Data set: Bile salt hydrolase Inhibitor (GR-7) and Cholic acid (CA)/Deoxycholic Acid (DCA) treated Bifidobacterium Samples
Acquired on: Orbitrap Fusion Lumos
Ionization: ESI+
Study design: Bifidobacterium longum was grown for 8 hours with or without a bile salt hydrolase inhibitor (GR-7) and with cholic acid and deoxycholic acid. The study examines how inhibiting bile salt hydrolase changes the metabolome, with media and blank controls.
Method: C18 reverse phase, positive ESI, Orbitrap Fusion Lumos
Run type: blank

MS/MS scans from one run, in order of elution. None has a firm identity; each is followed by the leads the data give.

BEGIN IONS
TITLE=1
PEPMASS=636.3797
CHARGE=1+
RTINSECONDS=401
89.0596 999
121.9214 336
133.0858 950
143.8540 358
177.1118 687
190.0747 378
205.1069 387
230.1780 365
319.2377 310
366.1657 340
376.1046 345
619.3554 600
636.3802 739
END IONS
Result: Best ion formula, uncertain: C27H58NO15+. The call may need more than this one scan.

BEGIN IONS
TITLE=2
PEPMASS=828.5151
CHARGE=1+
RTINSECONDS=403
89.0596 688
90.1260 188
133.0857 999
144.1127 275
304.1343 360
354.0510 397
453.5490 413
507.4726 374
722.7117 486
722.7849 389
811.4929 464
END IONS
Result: Best ion formula, uncertain: C36H78NO19+. A better scan would help confirm this.

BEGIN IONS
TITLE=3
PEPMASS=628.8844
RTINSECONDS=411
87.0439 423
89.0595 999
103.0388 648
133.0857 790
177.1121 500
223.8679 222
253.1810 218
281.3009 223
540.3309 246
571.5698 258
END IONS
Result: Fragments with one fitting formula: 133.0857 C6H13O3+, 103.0388 C4H7O3+, 89.0595 C4H9O2+, 87.0439 C4H7O2+. Commonly read as 133.0857 (polyethylene glycol unit), 89.0595 (polyethylene glycol unit), though other structures fit. No formula scored well. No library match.

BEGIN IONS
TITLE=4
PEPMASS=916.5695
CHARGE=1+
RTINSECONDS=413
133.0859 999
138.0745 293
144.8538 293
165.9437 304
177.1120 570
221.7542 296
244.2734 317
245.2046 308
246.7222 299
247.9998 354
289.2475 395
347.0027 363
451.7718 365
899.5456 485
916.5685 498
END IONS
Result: Likely OCCOCCOCCOCCOCCOCCOCCOCCOCCOCCOCCOCCOCCOCCOCCOCCOCCOCCOCCOCCO (C40H82O21, [M+NH4]+).

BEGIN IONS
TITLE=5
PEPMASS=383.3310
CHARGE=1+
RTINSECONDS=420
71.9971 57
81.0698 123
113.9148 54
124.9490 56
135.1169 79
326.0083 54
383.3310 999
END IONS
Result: Best ion formula, uncertain: C27H43O+.

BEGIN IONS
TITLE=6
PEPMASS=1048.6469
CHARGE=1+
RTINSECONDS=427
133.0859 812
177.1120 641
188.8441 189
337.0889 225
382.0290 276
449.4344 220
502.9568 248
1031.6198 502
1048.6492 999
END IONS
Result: Mass differences fit NH3 to 1031.6198. Fragments with one fitting formula: 133.0859 C6H13O3+. Commonly read as 133.0859 (polyethylene glycol unit), though other structures fit. No formula scored well. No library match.

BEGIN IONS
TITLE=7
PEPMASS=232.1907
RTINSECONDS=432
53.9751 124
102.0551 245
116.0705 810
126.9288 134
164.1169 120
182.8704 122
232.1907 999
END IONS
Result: Best ion formula, uncertain: C12H26NO3+. (p = 0.85).
Annotated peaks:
m/z 232.1907 C12H26NO3+ (precursor)
m/z 116.0705 C5H10NO2+
m/z 102.0551 C4H8NO2+

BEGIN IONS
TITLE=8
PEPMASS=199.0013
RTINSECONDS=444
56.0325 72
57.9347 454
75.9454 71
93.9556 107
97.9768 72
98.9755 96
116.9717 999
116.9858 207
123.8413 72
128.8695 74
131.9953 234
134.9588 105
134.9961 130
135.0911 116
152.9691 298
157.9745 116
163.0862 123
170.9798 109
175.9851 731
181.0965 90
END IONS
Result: Likely inorganic or metal-containing ion. (p = 0.80)

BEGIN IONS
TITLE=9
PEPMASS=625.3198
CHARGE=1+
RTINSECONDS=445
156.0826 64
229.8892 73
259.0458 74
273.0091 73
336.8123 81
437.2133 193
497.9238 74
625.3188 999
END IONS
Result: Composition C30H50NaO12+; not identified further. A better scan would help confirm this.

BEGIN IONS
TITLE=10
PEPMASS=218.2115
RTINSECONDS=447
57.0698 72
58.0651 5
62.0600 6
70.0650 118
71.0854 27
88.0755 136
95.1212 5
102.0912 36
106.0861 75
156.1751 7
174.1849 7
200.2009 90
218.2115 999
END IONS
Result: [M+H]+ of C12H27NO2; best candidate, uncertain: 2-[2-hydroxyethyl(octyl)amino]ethanol, CCCCCCCCN(CCO)CCO. Likely class: Organonitrogen compounds. (p = 0.60).
Candidates, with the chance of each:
2-[2-hydroxyethyl(octyl)amino]ethanol, CCCCCCCCN(CCO)CCO as [M+H]+ (0.60)
Dodecanoic acid, CCCCCCCCCCCC(=O)O as [M+NH4]+ (0.07)
not listed (0.33)
Annotated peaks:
m/z 218.2115 C12H28NO2+ (precursor)
m/z 200.2009 C12H26NO+ loss of H2O
m/z 174.1849 C10H24NO+ loss of C2H4O
m/z 156.1751 C10H22N+ loss of C2H6O2
m/z 106.0861 C4H12NO2+
m/z 102.0912 C5H12NO+
m/z 88.0755 C4H10NO+
m/z 71.0854 C5H11+
m/z 70.0650 C4H8N+
m/z 62.0600 C2H8NO+
m/z 57.0698 C4H9+

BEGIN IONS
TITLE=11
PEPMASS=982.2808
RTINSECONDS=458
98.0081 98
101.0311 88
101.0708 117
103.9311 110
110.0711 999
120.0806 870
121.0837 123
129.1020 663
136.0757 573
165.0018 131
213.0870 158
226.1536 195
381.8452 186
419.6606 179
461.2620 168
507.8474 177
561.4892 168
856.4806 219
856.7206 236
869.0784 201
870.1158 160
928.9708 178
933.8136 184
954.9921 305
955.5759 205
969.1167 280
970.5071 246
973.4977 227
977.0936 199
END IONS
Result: Fragments with one fitting formula: 136.0757 C8H10NO+, 129.1020 C6H13N2O+, 120.0806 C8H10N+, 110.0711 C5H8N3+, 101.0708 C4H9N2O+. Commonly read as 136.0757 (tyrosine immonium), 120.0806 (phenylalanine immonium), 110.0711 (histidine immonium), though other structures fit. No formula scored well. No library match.

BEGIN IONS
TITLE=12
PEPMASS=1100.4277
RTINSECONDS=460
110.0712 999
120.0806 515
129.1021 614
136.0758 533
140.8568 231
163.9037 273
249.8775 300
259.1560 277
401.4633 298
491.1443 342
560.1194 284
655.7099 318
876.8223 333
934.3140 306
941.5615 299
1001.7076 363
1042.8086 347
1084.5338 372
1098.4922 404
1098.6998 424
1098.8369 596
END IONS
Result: Fragments with one fitting formula: 136.0758 C8H10NO+, 129.1021 C6H13N2O+, 120.0806 C8H10N+, 110.0712 C5H8N3+. Commonly read as 136.0758 (tyrosine immonium), 120.0806 (phenylalanine immonium), 110.0712 (histidine immonium), though other structures fit. No formula scored well. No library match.

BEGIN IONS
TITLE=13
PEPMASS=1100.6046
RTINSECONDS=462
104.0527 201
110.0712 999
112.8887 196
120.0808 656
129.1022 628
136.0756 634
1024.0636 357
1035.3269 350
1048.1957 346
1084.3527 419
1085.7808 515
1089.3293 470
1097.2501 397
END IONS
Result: Fragments with one fitting formula: 136.0756 C8H10NO+, 129.1022 C6H13N2O+, 120.0808 C8H10N+, 110.0712 C5H8N3+. Commonly read as 136.0756 (tyrosine immonium), 120.0808 (phenylalanine immonium), 110.0712 (histidine immonium), though other structures fit. No formula scored well. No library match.

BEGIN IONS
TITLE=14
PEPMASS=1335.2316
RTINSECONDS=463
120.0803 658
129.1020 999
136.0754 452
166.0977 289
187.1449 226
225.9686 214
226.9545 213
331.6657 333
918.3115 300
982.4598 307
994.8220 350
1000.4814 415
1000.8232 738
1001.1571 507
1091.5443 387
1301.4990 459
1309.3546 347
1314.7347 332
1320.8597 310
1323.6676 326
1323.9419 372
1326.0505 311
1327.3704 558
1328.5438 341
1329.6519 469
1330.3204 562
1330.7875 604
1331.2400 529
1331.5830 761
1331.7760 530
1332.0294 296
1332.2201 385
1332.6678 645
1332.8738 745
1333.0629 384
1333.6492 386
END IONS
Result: Fragments with one fitting formula: 166.0977 C8H12N3O+, 136.0754 C8H10NO+, 129.1020 C6H13N2O+, 120.0803 C8H10N+. Commonly read as 136.0754 (tyrosine immonium), 120.0803 (phenylalanine immonium), though other structures fit. No formula scored well. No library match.

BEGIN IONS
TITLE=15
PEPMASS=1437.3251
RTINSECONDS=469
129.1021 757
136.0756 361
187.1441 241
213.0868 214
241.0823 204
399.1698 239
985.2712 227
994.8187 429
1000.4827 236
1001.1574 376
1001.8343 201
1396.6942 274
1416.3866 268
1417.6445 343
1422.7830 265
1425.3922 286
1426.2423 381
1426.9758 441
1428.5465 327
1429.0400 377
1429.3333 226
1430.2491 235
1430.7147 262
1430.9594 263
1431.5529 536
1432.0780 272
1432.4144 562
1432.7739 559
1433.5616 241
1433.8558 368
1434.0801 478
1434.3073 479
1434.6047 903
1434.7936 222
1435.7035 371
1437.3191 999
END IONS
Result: Fragments with one fitting formula: 136.0756 C8H10NO+, 129.1021 C6H13N2O+. Commonly read as 136.0756 (tyrosine immonium), though other structures fit. No formula scored well. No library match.

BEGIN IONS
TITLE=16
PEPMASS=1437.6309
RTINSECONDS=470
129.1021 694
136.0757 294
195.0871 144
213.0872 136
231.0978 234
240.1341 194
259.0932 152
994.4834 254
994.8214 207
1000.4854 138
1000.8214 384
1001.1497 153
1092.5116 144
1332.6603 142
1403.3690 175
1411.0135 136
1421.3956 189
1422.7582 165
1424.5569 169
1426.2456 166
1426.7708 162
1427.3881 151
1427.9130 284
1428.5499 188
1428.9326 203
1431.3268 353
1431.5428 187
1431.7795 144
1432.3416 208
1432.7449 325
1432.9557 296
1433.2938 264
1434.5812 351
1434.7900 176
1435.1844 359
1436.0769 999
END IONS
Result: Fragments with one fitting formula: 136.0757 C8H10NO+, 129.1021 C6H13N2O+. Commonly read as 136.0757 (tyrosine immonium), though other structures fit. No formula scored well. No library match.
